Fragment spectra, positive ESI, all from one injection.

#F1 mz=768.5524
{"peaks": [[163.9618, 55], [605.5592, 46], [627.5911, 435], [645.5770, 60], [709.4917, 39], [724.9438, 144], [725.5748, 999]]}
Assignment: Ion formula C41H80NNaO8P+; adduct and structure open. This scan alone may not settle the call. Retention time: 22.6 min.

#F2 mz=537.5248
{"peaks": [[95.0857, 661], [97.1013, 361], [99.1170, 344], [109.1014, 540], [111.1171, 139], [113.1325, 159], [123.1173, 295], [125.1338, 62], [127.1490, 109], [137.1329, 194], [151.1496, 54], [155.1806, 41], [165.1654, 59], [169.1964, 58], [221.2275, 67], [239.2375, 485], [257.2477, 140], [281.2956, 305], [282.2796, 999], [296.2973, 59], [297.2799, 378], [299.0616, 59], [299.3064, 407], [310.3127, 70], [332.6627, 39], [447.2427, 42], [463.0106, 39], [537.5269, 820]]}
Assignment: Fragments with one fitting formula: 137.1329 C10H17+, 123.1173 C9H15+, 113.1325 C8H17+, 111.1171 C8H15+, 109.1014 C8H13+, 99.1170 C7H15+, 97.1013 C7H13+, 95.0857 C7H11+. Retention time: 22.7 min.

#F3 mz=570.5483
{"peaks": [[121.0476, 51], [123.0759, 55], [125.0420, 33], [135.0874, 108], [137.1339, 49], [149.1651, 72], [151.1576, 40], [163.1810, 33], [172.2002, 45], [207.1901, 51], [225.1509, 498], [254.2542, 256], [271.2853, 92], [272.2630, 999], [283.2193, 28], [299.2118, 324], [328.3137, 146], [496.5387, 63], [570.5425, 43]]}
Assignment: Tentative composition C35H72NO4+. This scan alone may not settle the call. Much of the strong signal is not assigned to this ion. Retention time: 22.8 min.

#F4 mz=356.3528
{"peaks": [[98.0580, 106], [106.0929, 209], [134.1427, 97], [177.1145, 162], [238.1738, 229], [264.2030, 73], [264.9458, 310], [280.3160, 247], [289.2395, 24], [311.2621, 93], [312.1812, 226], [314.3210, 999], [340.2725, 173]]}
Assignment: Tentative composition C22H46NO2+. Retention time: 22.9 min.

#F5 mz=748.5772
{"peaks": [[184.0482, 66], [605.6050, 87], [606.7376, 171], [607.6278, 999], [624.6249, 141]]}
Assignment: A weak lead: PE 36:1, C41H80NO8P, [M+H]+. What was isolated is the M+2 isotope of that ion. Confidence 0.66. Retention time: 22.5 min.

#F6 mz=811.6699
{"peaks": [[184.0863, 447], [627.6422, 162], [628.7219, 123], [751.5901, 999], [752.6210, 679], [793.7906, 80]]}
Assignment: A weak lead: SM 42:3;O2, C47H91N2O6P, [M+H]+. This scan alone may not settle the call. Confidence 0.69. Retention time: 22.4 min.
Peak assignments: 627.6422: C39H83N2O3+ | 751.5901: C44H82NO6P+• | 752.6210: C44H85N2O5P+•

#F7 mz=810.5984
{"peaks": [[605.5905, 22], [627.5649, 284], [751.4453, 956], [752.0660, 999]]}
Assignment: Tentative composition C44H86NNaO8P+. This scan alone may not settle the call. Much of the strong signal is not assigned to this ion. Retention time: 22.3 min.

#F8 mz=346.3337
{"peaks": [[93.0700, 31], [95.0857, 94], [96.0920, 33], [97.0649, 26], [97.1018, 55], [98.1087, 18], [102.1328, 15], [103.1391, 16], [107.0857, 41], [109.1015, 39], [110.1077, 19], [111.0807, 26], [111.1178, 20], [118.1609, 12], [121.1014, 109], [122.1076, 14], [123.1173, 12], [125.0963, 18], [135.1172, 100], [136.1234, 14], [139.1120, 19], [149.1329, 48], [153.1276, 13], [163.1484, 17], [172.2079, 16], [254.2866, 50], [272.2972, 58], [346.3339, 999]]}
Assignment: Fragments with one fitting formula: 139.1120 C9H15O+, 135.1172 C10H15+, 125.0963 C8H13O+, 123.1173 C9H15+, 121.1014 C9H13+, 111.0807 C7H11O+, 109.1015 C8H13+, 107.0857 C8H11+, 97.1018 C7H13+, 97.0649 C6H9O+, 95.0857 C7H11+, 93.0700 C7H9+. Retention time: 22.8 min.

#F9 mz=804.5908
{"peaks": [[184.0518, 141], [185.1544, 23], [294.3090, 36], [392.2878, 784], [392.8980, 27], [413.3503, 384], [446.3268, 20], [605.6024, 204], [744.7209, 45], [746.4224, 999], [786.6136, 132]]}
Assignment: Tentative composition C47H83NO7P+. Much of the strong signal is not assigned to this ion. Retention time: 22.5 min.

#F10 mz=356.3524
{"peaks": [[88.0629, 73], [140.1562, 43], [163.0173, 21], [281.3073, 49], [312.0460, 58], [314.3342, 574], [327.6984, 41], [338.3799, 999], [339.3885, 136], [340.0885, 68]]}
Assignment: Tentative composition C22H46NO2+. Much of the strong signal is not assigned to this ion. Retention time: 22.6 min.

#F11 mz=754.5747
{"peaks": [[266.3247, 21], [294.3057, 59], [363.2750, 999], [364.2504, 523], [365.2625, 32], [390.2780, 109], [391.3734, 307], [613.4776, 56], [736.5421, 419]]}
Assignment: Ion formula C43H81NO7P+; adduct and structure open. This scan alone may not settle the call. Retention time: 22.6 min.

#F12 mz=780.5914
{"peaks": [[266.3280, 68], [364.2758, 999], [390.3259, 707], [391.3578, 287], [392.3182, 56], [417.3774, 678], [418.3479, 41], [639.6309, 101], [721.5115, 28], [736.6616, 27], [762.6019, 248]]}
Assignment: Likely formula C45H82NO7P ([M+H]+, ion C45H83NO7P+). Likely class: Glycerophospholipids. This scan alone may not settle the call. Confidence 0.90. Retention time: 22.7 min.
Peak assignments: 391.3578: C26H47O2+ | 418.3479: C30H44N+

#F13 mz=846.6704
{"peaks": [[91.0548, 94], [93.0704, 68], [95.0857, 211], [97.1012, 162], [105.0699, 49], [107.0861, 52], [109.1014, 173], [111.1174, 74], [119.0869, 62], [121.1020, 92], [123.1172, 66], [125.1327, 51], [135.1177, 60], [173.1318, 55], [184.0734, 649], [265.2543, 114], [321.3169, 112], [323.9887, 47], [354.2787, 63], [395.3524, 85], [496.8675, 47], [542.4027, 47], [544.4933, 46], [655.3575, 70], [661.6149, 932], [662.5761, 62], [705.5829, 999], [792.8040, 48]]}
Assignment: Fragments with one fitting formula: 125.1327 C9H17+, 123.1172 C9H15+, 111.1174 C8H15+, 109.1014 C8H13+, 107.0861 C8H11+, 97.1012 C7H13+, 95.0857 C7H11+, 93.0704 C7H9+, 91.0548 C7H7+. Retention time: 22.3 min.

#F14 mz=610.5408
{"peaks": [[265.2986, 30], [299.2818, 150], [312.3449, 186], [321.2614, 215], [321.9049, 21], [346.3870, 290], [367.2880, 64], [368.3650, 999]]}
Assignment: Tentative composition C37H72NO5+. This scan alone may not settle the call. Confidence 0.72. Retention time: 22.8 min.

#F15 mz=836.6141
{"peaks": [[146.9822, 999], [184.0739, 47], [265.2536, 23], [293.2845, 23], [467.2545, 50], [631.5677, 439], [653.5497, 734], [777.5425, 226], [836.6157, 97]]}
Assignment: Likely formula C46H88NO8P ([M+Na]+, ion C46H88NNaO8P+). Likely class: Glycerophospholipids. This scan alone may not settle the call. Confidence 0.82. Retention time: 22.3 min.
Peak assignments: 146.9822: C2H5NaO4P+ | 467.2545: C23H41NaO6P+ | 631.5677: C41H75O4+ | 777.5425: C43H79NaO8P+ | 836.6157: C46H88NNaO8P+ precursor

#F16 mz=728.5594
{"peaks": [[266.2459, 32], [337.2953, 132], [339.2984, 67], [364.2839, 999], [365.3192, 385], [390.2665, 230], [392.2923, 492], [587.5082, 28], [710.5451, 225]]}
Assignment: Ion formula C41H79NO7P+; adduct and structure open. This scan alone may not settle the call. Retention time: 22.4 min.

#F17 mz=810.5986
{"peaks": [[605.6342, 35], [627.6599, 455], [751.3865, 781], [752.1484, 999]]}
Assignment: Ion formula C44H86NNaO8P+; adduct and structure open. This scan alone may not settle the call. Much of the strong signal is not assigned to this ion. Retention time: 22.1 min.

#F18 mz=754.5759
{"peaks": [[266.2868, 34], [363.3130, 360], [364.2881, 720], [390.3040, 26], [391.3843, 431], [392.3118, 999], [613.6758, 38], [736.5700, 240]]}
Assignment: Tentative composition C43H81NO7P+. This scan alone may not settle the call. Retention time: 22.7 min.

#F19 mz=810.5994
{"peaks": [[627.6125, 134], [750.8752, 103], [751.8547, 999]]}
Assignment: Tentative composition C44H86NNaO8P+. Much of the strong signal is not assigned to this ion. Retention time: 22.4 min.

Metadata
Source: Homo sapiens
Instrument: LTQ Orbitrap Velos
Time: 48 h
Material: cells
Treatment: viral protein NSP2 plasmid
Strain: HEK293T
Study: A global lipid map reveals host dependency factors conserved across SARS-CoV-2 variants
